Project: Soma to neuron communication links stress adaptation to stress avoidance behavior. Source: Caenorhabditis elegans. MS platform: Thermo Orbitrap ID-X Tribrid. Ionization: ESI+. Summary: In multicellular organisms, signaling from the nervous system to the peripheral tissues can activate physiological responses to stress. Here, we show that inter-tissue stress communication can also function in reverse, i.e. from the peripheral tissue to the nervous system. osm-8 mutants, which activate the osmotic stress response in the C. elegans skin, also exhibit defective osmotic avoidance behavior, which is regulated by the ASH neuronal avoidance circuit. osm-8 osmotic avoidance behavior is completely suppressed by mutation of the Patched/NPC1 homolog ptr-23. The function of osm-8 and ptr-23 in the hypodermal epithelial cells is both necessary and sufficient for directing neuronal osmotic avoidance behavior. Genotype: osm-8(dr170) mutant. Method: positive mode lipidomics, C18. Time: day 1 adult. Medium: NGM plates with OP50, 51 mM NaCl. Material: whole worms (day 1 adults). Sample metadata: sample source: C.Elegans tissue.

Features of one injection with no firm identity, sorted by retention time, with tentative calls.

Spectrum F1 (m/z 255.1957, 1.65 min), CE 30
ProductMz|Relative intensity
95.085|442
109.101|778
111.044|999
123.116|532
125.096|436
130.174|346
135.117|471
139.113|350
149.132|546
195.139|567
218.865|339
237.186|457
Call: Likely formula C15H26O3 ([M+H]+, ion C15H27O3+). The spectrum may be mixed.
Candidates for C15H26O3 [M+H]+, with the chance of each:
  Oxacyclohexadecane-2,13-dione, O=C1CCCCCCCCCCC(=O)OCCC1: 0.32
  not listed: 0.68
Peak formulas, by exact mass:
  149.132 = C11H17+
  135.117 = C10H15+
  125.096 = C8H13O+
  123.116 = C9H15+
  111.044 = C6H7O2+
  109.101 = C8H13+
  95.085 = C7H11+

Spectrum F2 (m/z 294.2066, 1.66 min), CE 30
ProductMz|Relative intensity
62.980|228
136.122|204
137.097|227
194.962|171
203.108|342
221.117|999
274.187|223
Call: Composition C17H28NO3+; not identified further. A better scan would help confirm this. The spectrum may be mixed.

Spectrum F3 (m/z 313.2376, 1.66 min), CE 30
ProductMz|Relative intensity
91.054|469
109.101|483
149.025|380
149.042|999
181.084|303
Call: Best ion formula, uncertain: C18H33O4+. A better scan would help confirm this. Much of the strong signal is not assigned to this ion. The spectrum may be mixed.

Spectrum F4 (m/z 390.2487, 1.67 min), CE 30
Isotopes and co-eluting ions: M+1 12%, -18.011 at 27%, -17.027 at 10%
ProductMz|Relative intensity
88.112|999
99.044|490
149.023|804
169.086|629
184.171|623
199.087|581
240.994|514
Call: Best ion formula, uncertain: C19H36NO7+. A better scan would help confirm this.
Peak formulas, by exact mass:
  169.086 = C9H13O3+
  149.023 = C8H5O3+
  99.044 = C5H7O2+
  88.112 = C5H14N+

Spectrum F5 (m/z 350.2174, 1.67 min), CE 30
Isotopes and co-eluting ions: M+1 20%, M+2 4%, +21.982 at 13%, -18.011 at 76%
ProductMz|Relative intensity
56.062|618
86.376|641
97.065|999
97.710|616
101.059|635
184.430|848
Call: Best ion formula, uncertain: C16H32NO7+. This ion alone may not settle the call.
Peak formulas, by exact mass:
  101.059 = C5H9O2+
  97.065 = C6H9O+

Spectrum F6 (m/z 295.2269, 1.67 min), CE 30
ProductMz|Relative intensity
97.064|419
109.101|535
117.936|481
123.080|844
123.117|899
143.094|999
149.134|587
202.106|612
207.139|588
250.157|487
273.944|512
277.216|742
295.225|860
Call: Composition C18H31O3+; not identified further. The spectrum may be mixed.

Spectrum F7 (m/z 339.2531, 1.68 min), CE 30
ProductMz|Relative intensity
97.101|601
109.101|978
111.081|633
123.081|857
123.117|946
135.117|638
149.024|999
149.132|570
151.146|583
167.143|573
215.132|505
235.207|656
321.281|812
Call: Likely formula C20H34O4 ([M+H]+, ion C20H35O4+). The spectrum may be mixed.
Candidates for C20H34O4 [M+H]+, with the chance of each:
  12-(2-methylprop-2-enoyloxy)dodecyl 2-methylprop-2-enoate, C=C(C)C(=O)OCCCCCCCCCCCCOC(=O)C(=C)C: 0.30
  10-(2-methylprop-2-enoyloxy)dodecyl 2-methylprop-2-enoate, C=C(C)C(=O)OCCCCCCCCCC(CC)OC(=O)C(=C)C: 0.04
  11-(2-methylprop-2-enoyloxy)dodecyl 2-methylprop-2-enoate, C=C(C)C(=O)OCCCCCCCCCCC(C)OC(=O)C(=C)C: 0.04
  not listed: 0.62
Peak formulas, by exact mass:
  167.143 = C11H19O+
  149.132 = C11H17+
  135.117 = C10H15+
  123.117 = C9H15+
  123.081 = C8H11O+
  111.081 = C7H11O+
  109.101 = C8H13+
  97.101 = C7H13+

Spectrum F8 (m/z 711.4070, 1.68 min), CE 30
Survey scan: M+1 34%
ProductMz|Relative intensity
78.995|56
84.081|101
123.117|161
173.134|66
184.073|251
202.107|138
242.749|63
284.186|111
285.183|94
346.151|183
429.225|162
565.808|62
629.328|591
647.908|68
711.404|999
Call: Fragments with one fitting formula: 123.117 C9H15+, 84.081 C5H10N+. Possible markers: 84.081 (lysine or pipecolate immonium).

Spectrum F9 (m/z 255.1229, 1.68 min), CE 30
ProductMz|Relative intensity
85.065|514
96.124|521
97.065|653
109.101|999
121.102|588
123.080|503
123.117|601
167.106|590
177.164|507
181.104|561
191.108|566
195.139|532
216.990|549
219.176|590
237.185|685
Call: Best ion formula, uncertain: C13H19O5+. A better scan would help confirm this. The spectrum may be mixed.

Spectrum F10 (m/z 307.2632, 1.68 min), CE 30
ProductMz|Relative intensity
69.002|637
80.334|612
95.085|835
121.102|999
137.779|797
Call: Composition C20H35O2+; not identified further. Much of the strong signal is not assigned to this ion. The spectrum may be mixed.

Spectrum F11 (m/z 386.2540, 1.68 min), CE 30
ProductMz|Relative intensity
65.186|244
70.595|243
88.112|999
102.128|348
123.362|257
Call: Best ion formula, uncertain: C20H36NO6+. A better scan would help confirm this. The spectrum may be mixed.
Peak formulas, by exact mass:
  102.128 = C6H16N+
  88.112 = C5H14N+

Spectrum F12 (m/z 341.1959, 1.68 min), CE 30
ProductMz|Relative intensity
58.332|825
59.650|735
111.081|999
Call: Best ion formula, uncertain: C18H29O6+. A better scan would help confirm this. The spectrum may be mixed.

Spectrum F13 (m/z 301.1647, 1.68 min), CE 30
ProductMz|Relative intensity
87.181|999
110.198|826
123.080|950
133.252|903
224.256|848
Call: Best ion formula, uncertain: C15H25O6+. This ion alone may not settle the call. Much of the strong signal is not assigned to this ion. The spectrum may be mixed.

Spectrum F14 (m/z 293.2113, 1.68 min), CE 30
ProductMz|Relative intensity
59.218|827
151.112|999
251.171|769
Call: Best ion formula, uncertain: C18H29O3+. A better scan would help confirm this. The spectrum may be mixed.

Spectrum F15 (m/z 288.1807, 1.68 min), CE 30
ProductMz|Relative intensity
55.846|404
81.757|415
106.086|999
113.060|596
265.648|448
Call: Best ion formula, uncertain: C14H26NO5+. The spectrum may be mixed.
Peak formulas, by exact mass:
  113.060 = C6H9O2+
  106.086 = C4H12NO2+

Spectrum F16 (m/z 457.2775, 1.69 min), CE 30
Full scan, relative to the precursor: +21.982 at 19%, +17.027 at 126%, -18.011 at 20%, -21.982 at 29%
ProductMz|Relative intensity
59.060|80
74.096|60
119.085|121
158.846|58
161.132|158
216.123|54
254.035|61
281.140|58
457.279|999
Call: Composition C22H42NaO8+; not identified further. This ion alone may not settle the call.

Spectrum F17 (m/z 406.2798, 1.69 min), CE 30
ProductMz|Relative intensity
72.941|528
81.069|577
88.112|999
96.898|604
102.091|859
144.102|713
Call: Best ion formula, uncertain: C20H40NO7+. A better scan would help confirm this. The spectrum may be mixed.
Peak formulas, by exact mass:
  144.102 = C7H14NO2+
  102.091 = C5H12NO+
  88.112 = C5H14N+
  81.069 = C6H9+

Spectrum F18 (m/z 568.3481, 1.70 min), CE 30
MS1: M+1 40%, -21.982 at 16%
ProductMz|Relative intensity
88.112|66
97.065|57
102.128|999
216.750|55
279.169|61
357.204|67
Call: Fragments with one fitting formula: 102.128 C6H16N+, 88.112 C5H14N+.

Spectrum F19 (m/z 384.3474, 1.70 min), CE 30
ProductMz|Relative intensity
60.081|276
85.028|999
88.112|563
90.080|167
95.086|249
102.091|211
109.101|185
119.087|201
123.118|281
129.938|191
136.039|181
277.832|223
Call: Best ion formula, uncertain: C23H46NO3+. The spectrum may be mixed.
Peak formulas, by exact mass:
  109.101 = C8H13+
  102.091 = C5H12NO+
  95.086 = C7H11+
  88.112 = C5H14N+
  85.028 = C4H5O2+
  60.081 = C3H10N+
